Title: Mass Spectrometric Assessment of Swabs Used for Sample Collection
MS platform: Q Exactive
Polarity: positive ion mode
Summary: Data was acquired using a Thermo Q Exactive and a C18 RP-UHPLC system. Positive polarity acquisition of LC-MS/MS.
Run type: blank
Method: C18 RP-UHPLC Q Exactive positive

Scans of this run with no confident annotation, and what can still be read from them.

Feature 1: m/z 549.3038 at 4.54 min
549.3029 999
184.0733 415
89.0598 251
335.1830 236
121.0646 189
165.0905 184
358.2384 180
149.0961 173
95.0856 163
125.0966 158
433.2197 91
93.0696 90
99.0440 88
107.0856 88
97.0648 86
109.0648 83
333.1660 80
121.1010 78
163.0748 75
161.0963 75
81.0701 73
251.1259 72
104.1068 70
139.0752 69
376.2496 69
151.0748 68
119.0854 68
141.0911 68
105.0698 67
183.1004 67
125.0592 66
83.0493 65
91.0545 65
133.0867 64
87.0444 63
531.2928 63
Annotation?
Mass differences fit H2O to 531.2928. Fragments with one fitting formula: 149.0961 C10H13O+, 125.0966 C8H13O+, 121.0646 C8H9O+, 107.0856 C8H11+, 99.0440 C5H7O2+, 95.0856 C7H11+, 93.0696 C7H9+, 89.0598 C4H9O2+. Possible markers: 89.0598 (polyethylene glycol unit). No formula scored well. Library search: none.

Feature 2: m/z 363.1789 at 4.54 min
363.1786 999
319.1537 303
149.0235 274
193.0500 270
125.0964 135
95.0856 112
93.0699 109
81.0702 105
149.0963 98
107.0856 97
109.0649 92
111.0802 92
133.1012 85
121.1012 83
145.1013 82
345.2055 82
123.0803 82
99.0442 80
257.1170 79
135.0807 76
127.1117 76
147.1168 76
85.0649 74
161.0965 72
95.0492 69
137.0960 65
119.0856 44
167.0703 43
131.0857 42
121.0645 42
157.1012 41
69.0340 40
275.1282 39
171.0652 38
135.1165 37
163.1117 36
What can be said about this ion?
Best ion formula, uncertain: C20H27O6+.

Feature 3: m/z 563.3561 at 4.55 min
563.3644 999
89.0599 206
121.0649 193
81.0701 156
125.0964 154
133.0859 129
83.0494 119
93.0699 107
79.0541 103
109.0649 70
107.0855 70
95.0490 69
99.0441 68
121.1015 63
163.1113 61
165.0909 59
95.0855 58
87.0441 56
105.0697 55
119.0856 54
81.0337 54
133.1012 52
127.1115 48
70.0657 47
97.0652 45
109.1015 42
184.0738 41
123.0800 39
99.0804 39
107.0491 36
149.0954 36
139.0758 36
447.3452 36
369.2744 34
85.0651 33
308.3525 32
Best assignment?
Fragments with one fitting formula: 133.0859 C6H13O3+, 125.0964 C8H13O+, 121.0649 C8H9O+, 93.0699 C7H9+, 89.0599 C4H9O2+, 83.0494 C5H7O+, 81.0701 C6H9+, 79.0541 C6H7+. Possible markers: 133.0859 (polyethylene glycol unit), 89.0599 (polyethylene glycol unit). No formula scored well. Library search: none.

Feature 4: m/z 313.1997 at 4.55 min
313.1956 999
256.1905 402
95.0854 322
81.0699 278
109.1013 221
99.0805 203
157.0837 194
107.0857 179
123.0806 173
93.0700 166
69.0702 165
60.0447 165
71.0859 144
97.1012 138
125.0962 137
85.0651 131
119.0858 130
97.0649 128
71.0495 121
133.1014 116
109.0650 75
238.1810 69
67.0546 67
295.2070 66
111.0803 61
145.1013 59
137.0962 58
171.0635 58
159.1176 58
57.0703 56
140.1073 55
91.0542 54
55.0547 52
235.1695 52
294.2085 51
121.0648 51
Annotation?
Fragments with one fitting formula: 123.0806 C8H11O+, 109.1013 C8H13+, 107.0857 C8H11+, 99.0805 C6H11O+, 95.0854 C7H11+, 93.0700 C7H9+, 81.0699 C6H9+, 69.0702 C5H9+. No formula scored well. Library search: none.

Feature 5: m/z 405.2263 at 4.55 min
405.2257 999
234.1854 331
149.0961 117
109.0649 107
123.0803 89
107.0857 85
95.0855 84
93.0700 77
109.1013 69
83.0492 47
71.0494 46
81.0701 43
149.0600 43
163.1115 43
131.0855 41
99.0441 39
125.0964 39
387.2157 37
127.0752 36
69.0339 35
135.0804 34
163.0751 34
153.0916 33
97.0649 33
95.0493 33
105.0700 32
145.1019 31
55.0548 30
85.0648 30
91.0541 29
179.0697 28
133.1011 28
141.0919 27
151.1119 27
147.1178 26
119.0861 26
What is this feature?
Mass differences fit H2O to 387.2157. Best ion formula, uncertain: C21H34NaO6+. A better scan would help confirm this.

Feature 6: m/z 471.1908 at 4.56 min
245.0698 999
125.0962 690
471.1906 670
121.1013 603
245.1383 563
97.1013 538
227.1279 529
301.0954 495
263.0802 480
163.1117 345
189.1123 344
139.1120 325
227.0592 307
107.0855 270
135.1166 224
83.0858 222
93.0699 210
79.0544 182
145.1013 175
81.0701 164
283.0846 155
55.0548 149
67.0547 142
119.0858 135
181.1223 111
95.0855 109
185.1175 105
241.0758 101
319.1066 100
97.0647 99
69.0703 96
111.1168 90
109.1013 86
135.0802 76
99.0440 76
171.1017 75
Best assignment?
Fragments with one fitting formula: 163.1117 C11H15O+, 139.1120 C9H15O+, 135.1166 C10H15+, 125.0962 C8H13O+, 121.1013 C9H13+, 107.0855 C8H11+, 97.1013 C7H13+, 83.0858 C6H11+. No formula scored well. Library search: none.

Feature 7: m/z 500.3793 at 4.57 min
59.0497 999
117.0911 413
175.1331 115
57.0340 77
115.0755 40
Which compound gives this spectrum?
Likely PPG (8), CC(O)COC(C)COC(C)COC(C)COC(C)COC(C)COC(C)COC(C)CO (C24H50O9, [M+NH4]+).
Structure candidates for C24H50O9 [M+NH4]+, most likely first: PPG (8), CC(O)COC(C)COC(C)COC(C)COC(C)COC(C)COC(C)COC(C)CO, p=0.72 | CC(O)COC(C)COC(C)COC(C)COCC(C)OCC(C)OCC(C)OCC(C)O, p=0.06 | not listed, p=0.22

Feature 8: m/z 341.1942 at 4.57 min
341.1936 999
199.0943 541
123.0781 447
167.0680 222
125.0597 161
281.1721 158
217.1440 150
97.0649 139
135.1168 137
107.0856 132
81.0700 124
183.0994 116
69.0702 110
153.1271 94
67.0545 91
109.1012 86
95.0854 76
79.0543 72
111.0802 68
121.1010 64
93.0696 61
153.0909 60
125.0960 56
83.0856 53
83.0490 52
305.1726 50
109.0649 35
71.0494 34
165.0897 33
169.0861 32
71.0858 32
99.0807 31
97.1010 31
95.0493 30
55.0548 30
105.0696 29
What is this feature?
Best ion formula, uncertain: C16H30NaO6+.
